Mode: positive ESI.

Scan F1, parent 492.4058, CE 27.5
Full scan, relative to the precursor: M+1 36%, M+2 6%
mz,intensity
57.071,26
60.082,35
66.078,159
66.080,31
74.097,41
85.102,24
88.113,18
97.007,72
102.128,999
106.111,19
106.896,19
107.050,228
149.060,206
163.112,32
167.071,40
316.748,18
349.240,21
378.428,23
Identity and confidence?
Tentative composition C30H54NO4+. Confidence 0.88. Observed at 1727 s.
Fragment ions: m/z 107.050 C7H7O+; m/z 149.060 C9H9O2+

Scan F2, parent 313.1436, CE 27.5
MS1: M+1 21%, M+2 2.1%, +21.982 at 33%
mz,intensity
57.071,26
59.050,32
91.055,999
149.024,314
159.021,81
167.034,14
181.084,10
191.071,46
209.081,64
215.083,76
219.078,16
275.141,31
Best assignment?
Likely Benzyl butyl phthalate, CCCCOC(=O)c1ccccc1C(=O)OCc1ccccc1 or a close isomer (C19H20O4, [M+H]+). Confidence 0.83. Observed at 1720 s.
Possible structures for C19H20O4 [M+H]+ (probability): Benzyl butyl phthalate, CCCCOC(=O)c1ccccc1C(=O)OCc1ccccc1, p=0.83; not listed, p=0.17
Fragment ions: m/z 91.055 C7H7+; m/z 149.024 C8H5O3+ (loss of C11H16O); m/z 191.071 C11H11O3+ (loss of C8H10O); m/z 209.081 C11H13O4+ (loss of C8H8)

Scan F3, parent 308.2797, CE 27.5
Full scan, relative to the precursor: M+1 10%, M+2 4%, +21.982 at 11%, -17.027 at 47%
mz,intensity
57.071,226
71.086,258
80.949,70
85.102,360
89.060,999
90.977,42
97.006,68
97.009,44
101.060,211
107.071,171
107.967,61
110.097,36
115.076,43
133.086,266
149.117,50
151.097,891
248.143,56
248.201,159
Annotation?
Tentatively 2-[2-(2-decoxyethoxy)ethoxy]ethanol, CCCCCCCCCCOCCOCCOCCO or a related isomer (C16H34O4, [M+NH4]+). Confidence 0.51. Observed at 1735 s.
Possible structures for C16H34O4 [M+NH4]+ (probability): 2-[2-(2-decoxyethoxy)ethoxy]ethanol, CCCCCCCCCCOCCOCCOCCO, p=0.39; 2-[2-(2-decan-2-yloxyethoxy)ethoxy]ethanol, CCCCCCCCC(C)OCCOCCOCCO, p=0.18; not listed, p=0.43
Fragment ions: m/z 57.071 C4H9+; m/z 71.086 C5H11+; m/z 85.102 C6H13+; m/z 101.060 C5H9O2+; m/z 107.071 C4H11O3+; m/z 115.076 C6H11O2+ (loss of C10H27NO2); m/z 149.117 C7H17O3+ (loss of C9H21NO); m/z 151.097 C6H15O4+ (loss of C10H23N)

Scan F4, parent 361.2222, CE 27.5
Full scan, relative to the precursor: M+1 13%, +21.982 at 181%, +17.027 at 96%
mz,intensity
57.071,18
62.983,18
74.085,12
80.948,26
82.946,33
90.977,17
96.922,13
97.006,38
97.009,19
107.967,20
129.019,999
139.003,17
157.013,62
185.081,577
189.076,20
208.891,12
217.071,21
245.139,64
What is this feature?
Likely Tributyl citrate, CCCCOC(=O)CC(O)(CC(=O)OCCCC)C(=O)OCCCC (C18H32O7, [M+H]+). Confidence 0.82. Observed at 1733 s.
Possible structures for C18H32O7 [M+H]+ (probability): Tributyl citrate, CCCCOC(=O)CC(O)(CC(=O)OCCCC)C(=O)OCCCC, p=0.82; tris(2-methylpropyl) 2-hydroxypropane-1,2,3-tricarboxylate, CC(C)COC(=O)CC(O)(CC(=O)OCC(C)C)C(=O)OCC(C)C, p=0.05; not listed, p=0.13
Fragment ions: m/z 129.019 C5H5O4+; m/z 157.013 C6H5O5+; m/z 185.081 C9H13O4+ (loss of C9H20O3); m/z 245.139 C12H21O5+ (*C(O)(CC(=O)OCCCC)C(=O)OCCCC)

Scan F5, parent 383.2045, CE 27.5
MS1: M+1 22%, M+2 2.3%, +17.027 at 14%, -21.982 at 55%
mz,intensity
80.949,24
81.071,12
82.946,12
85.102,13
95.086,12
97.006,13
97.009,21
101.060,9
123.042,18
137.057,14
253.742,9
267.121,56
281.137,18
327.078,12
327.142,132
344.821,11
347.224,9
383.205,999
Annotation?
Likely Tributyl citrate, CCCCOC(=O)CC(O)(CC(=O)OCCCC)C(=O)OCCCC (C18H32O7, [M+Na]+). Confidence 0.82. Observed at 1734 s.
Possible structures for C18H32O7 [M+Na]+ (probability): Tributyl citrate, CCCCOC(=O)CC(O)(CC(=O)OCCCC)C(=O)OCCCC, p=0.82; tris(2-methylpropyl) 2-hydroxypropane-1,2,3-tricarboxylate, CC(C)COC(=O)CC(O)(CC(=O)OCC(C)C)C(=O)OCC(C)C, p=0.05; not listed, p=0.13
Fragment ions: m/z 81.071 C6H9+; m/z 85.102 C6H13+; m/z 95.086 C7H11+; m/z 101.060 C5H9O2+ (*C(=O)OCCCC); m/z 123.042 C5H8NaO2+; m/z 137.057 C6H10NaO2+; m/z 267.121 C12H20NaO5+ (loss of C6H12O2); m/z 281.137 C13H22NaO5+ (loss of C5H10O2); m/z 327.142 C14H24NaO7+ (loss of C4H8); m/z 383.205 precursor

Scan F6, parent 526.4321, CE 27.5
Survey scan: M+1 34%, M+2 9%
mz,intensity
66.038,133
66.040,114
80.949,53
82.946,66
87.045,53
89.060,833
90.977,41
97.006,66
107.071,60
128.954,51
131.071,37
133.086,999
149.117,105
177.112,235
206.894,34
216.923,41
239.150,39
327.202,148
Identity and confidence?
C27H60NO8+; most likely C27H56O8 as [M+NH4]+. No structure assigned. Confidence 0.89. Observed at 1733 s.
Possible structures for C27H56O8 [M+NH4]+ (probability): CCCCCCCCCCCCCOCCOCCOCCOCCOCCOCCOCCO, p=0.27; CC(C)CCCCCCCCCCOCCOCCOCCOCCOCCOCCOCCO, p=0.07; CCCCCCCCCCCC(C)OCCOCCOCCOCCOCCOCCOCCO (in silico), p=0.04; not listed, p=0.62
Fragment ions: m/z 87.045 C4H7O2+; m/z 107.071 C4H11O3+; m/z 149.117 C7H17O3+; m/z 327.202 C14H31O8+ (loss of C13H29N)

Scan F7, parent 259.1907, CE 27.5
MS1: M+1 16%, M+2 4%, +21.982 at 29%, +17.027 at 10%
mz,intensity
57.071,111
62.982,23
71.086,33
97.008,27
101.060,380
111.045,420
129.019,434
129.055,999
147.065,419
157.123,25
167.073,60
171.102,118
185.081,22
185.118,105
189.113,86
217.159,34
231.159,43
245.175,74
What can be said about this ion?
C14H27O4+; most likely C14H26O4 as [M+H]+. No structure assigned. Class: Fatty Acyls. Confidence 1.00. Observed at 1719 s.
Possible structures for C14H26O4 [M+H]+ (probability): Diisobutyl adipate, CC(C)COC(=O)CCCCC(=O)OCC(C)C, p=0.30; dibutyladipate, CCCCOC(=O)CCCCC(=O)OCCCC, p=0.21; not listed, p=0.49
Fragment ions: m/z 57.071 C4H9+; m/z 101.060 C5H9O2+ (loss of C9H18O2); m/z 111.045 C6H7O2+ (loss of C8H20O2); m/z 129.055 C6H9O3+ (loss of C8H18O); m/z 147.065 C6H11O4+ (loss of C8H16); m/z 171.102 C9H15O3+ (loss of C5H12O); m/z 185.118 C10H17O3+ (loss of C4H10O); m/z 189.113 C9H17O4+ (loss of C5H10); m/z 231.159 C12H23O4+ (loss of C2H4); m/z 245.175 C13H25O4+ (loss of CH2)

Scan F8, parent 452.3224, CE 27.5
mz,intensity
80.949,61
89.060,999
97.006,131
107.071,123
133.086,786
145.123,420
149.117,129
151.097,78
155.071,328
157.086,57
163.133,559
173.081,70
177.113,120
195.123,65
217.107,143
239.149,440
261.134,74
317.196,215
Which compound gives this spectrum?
Likely Bis[2-(2-butoxyethoxy)ethyl] hexandioate, CCCCOCCOCCOC(=O)CCCCC(=O)OCCOCCOCCCC (C22H42O8, [M+NH4]+). Confidence 0.71. The spectrum may be mixed. Observed at 1724 s.
Possible structures for C22H42O8 [M+NH4]+ (probability): Bis[2-(2-butoxyethoxy)ethyl] hexandioate, CCCCOCCOCCOC(=O)CCCCC(=O)OCCOCCOCCCC, p=0.71; not listed, p=0.29
Fragment ions: m/z 89.060 C4H9O2+; m/z 107.071 C4H11O3+; m/z 133.086 C6H13O3+; m/z 145.123 C8H17O2+ (*CCOCCOCCCC); m/z 149.117 C7H17O3+; m/z 151.097 C6H15O4+; m/z 155.071 C8H11O3+; m/z 157.086 C8H13O3+; m/z 163.133 C8H19O3+ (*OCCOCCOCCCC); m/z 173.081 C8H13O4+; m/z 177.113 C8H17O4+; m/z 195.123 C8H19O5+; m/z 217.107 C10H17O5+; m/z 239.149 C10H23O6+

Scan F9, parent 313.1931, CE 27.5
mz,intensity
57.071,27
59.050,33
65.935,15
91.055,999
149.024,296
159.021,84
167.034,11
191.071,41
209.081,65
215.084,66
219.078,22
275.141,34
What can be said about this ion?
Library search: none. Tentative formulas, best first: C17H30O3P+ 0.37. Low-mass fragments fit 91.055 C7H7+. Commonly read as 91.055 (benzyl or tropylium), though other structures fit. The spectrum may be mixed. Observed at 1727 s.

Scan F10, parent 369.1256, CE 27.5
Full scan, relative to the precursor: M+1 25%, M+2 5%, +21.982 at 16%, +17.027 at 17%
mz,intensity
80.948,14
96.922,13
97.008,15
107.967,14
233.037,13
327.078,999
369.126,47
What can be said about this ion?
[M+H]+ of C21H21O4P; best candidate, uncertain: 2-Isopropylphenyl diphenyl phosphate, CC(C)c1ccccc1OP(=O)(Oc1ccccc1)Oc1ccccc1. Confidence 0.57. Observed at 1726 s.
Possible structures for C21H21O4P [M+H]+ (probability): 2-Isopropylphenyl diphenyl phosphate, CC(C)c1ccccc1OP(=O)(Oc1ccccc1)Oc1ccccc1, p=0.57; diphenyl (4-propan-2-ylphenyl) phosphate, CC(C)c1ccc(OP(=O)(Oc2ccccc2)Oc2ccccc2)cc1, p=0.16; not listed, p=0.27
Fragment ions: m/z 327.078 C18H16O4P+ (loss of C3H6); m/z 369.126 precursor

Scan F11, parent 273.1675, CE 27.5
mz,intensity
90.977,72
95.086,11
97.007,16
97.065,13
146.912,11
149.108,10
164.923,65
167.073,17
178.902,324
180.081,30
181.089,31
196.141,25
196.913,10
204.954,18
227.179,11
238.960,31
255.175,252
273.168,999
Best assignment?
The ion is C12H26NaO5+. This ion alone may not settle the call. The spectrum may be mixed. Observed at 1732 s.

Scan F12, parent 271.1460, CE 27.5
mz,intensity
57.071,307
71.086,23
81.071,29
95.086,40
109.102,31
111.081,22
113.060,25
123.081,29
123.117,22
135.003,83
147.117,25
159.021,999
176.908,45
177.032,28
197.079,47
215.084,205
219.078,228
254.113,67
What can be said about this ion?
Tentative composition C14H24O3P+. This spectrum alone may not be enough to confirm it. Confidence 0.72. The spectrum may be mixed. Observed at 1722 s.
Possible structures for C14H23O3P [M+H]+ (probability): (2,4-ditert-butylphenyl) dihydrogen phosphite, CC(C)(C)c1ccc(OP(O)O)c(C(C)(C)C)c1, p=0.23; not listed, p=0.77
Fragment ions: m/z 57.071 C4H9+; m/z 95.086 C7H11+ (loss of C7H13O3P); m/z 159.021 C6H8O3P+ (loss of C8H16); m/z 215.084 C10H16O3P+ (loss of C4H8)

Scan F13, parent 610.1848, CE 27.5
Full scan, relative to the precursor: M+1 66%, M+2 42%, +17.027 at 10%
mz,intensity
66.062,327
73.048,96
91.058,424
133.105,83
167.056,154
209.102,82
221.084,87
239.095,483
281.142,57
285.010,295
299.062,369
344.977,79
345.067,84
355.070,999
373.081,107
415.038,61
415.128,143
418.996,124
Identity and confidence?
Reads as siloxane background ion. Confidence 0.95. Observed at 1719 s.

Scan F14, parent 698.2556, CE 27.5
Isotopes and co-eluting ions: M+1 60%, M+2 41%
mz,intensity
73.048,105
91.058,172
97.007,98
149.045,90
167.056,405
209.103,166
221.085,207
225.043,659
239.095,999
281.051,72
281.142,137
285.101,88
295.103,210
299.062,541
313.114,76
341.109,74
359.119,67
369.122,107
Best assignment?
Reads as siloxane background ion. Confidence 0.95. Observed at 1722 s.

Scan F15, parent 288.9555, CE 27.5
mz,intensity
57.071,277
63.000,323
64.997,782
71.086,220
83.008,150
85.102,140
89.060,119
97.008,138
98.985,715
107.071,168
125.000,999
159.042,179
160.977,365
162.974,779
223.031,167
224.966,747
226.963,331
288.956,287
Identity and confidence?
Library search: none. Formula: undetermined. The spectrum may be mixed. Observed at 1735 s.

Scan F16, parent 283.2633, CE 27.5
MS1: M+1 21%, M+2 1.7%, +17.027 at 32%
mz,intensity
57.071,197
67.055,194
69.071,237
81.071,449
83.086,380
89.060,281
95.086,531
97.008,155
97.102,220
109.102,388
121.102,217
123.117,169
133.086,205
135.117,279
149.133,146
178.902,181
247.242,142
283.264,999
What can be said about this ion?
C18H35O2+; most likely C18H34O2 as [M+H]+. No structure assigned. Confidence 0.79. Observed at 1721 s.
Fragment ions: m/z 57.071 C4H9+; m/z 67.055 C5H7+; m/z 69.071 C5H9+; m/z 81.071 C6H9+; m/z 83.086 C6H11+; m/z 95.086 C7H11+ (loss of C11H24O2); m/z 97.102 C7H13+ (loss of C11H22O2); m/z 109.102 C8H13+ (loss of C10H22O2); m/z 121.102 C9H13+ (loss of C9H22O2); m/z 123.117 C9H15+ (loss of C9H20O2); m/z 135.117 C10H15+ (loss of C8H20O2); m/z 149.133 C11H17+ (loss of C7H18O2); m/z 247.242 C18H31+ (loss of 2 H2O); m/z 283.264 precursor

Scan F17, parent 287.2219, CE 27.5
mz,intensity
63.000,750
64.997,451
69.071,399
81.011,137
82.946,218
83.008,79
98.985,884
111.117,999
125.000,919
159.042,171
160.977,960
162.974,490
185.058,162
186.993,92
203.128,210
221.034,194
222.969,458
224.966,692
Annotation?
C16H31O4+; most likely C16H30O4 as [M+H]+. No structure assigned. Much of the strong signal is not assigned to this ion. The spectrum may be mixed. Observed at 1719 s.

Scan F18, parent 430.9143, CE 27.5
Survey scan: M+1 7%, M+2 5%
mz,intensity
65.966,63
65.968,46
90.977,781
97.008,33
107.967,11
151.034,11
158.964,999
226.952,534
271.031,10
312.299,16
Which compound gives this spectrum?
Likely salt cluster ion: C6H6O12Na7+. Confidence 0.84. Observed at 1734 s.

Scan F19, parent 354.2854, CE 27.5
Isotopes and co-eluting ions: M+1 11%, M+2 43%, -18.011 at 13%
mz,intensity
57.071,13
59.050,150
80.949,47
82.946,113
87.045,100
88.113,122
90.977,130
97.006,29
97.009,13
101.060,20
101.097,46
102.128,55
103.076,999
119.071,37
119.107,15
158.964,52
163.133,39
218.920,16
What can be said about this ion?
[M+NH4]+ of C17H36O6; best candidate, uncertain: CCCCOCCOCCOCOCCOCCOCCCC. Confidence 0.61. Observed at 1730 s.
Possible structures for C17H36O6 [M+NH4]+ (probability): CCCCOCCOCCOCOCCOCCOCCCC, p=0.61; not listed, p=0.39
Fragment ions: m/z 59.050 C3H7O+; m/z 87.045 C4H7O2+; m/z 101.097 C6H13O+; m/z 103.076 C5H11O2+

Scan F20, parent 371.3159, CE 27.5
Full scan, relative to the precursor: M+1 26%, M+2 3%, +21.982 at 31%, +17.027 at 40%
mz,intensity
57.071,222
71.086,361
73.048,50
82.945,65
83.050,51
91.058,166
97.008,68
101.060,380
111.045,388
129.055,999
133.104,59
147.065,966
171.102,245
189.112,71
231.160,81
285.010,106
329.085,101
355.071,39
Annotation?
Likely Di(2-ethylhexyl) adipate, CCCCC(CC)COC(=O)CCCCC(=O)OCC(CC)CCCC (C22H42O4, [M+H]+). Confidence 0.85. Observed at 1731 s.
Possible structures for C22H42O4 [M+H]+ (probability): Di(2-ethylhexyl) adipate, CCCCC(CC)COC(=O)CCCCC(=O)OCC(CC)CCCC, p=0.85; not listed, p=0.15
Fragment ions: m/z 57.071 C4H9+ (*CCCC); m/z 71.086 C5H11+; m/z 83.050 C5H7O+; m/z 101.060 C5H9O2+; m/z 111.045 C6H7O2+; m/z 129.055 C6H9O3+; m/z 147.065 C6H11O4+; m/z 171.102 C9H15O3+; m/z 189.112 C9H17O4+ (loss of C13H26); m/z 231.160 C12H23O4+ (loss of C10H20)

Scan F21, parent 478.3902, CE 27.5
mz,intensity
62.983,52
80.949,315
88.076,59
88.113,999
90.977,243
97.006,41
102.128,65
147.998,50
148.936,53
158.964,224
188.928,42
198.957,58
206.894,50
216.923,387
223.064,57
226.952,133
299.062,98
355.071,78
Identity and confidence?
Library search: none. Formula: undetermined. Low-mass fragments fit 102.128 C6H16N+, 88.113 C5H14N+. The spectrum may be mixed. Observed at 1727 s.

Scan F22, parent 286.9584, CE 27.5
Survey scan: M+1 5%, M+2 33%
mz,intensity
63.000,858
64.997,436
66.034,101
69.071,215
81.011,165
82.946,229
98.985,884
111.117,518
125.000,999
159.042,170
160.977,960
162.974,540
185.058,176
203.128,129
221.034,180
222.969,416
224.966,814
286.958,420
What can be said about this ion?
The ion is C6H13Cl3O4P+. What was isolated is the M+2 isotope of that ion. Observed at 1731 s.

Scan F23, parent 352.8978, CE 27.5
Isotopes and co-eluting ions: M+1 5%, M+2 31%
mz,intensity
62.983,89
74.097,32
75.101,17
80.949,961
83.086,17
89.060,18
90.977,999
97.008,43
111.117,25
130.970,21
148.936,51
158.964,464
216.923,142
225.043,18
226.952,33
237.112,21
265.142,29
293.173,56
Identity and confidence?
Reads as inorganic or metal-containing ion. Confidence 0.80. Observed at 1732 s.

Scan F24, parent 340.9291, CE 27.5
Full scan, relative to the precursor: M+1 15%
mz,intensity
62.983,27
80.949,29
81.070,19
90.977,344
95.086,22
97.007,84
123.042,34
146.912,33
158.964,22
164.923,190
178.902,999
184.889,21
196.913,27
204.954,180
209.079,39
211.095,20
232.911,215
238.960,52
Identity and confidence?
Reads as inorganic or metal-containing ion. Confidence 0.80. Observed at 1719 s.

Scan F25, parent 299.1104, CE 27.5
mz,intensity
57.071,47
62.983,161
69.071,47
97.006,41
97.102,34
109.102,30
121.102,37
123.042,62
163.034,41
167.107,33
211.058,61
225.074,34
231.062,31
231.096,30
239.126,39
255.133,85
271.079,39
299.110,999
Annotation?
C12H20NaO7+; most likely C12H20O7 as [M+Na]+. No structure assigned. Class: Carboxylic acids and derivatives. A better scan would help confirm this. Confidence 0.90. The spectrum may be mixed. Observed at 1717 s.
Possible structures for C12H20O7 [M+Na]+ (probability): Triethyl citrate, CCOC(=O)CC(O)(CC(=O)OCC)C(=O)OCC, p=0.38; CCOC(=O)C1OC(C)(OCC)OC1C(=O)OCC, p=0.04; CCOC(=O)C(O)(C(=O)OCC)C(C)C1OCCO1, p=0.03; not listed, p=0.55
Fragment ions: m/z 57.071 C4H9+; m/z 69.071 C5H9+; m/z 97.102 C7H13+; m/z 109.102 C8H13+ (loss of C4H7NaO7); m/z 121.102 C9H13+ (loss of C3H7NaO7); m/z 123.042 C5H8NaO2+ (loss of C7H12O5); m/z 167.107 C10H15O2+ (loss of C2H5NaO5); m/z 211.058 C8H12NaO5+ (loss of C4H8O2); m/z 225.074 C9H14NaO5+ (loss of C3H6O2); m/z 271.079 C10H16NaO7+ (loss of C2H4); m/z 299.110 precursor

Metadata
Organism or sample type: Homo sapiens
Mass spectrometer: Thermo Q Exactive Orbitrap
Time: day 6
Method: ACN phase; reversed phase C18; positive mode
Strain: TERT-hWA
Material: Adipocyte spheroids
Treatment: adipogenic differentiation cocktail
Extract: ACN phase
Project: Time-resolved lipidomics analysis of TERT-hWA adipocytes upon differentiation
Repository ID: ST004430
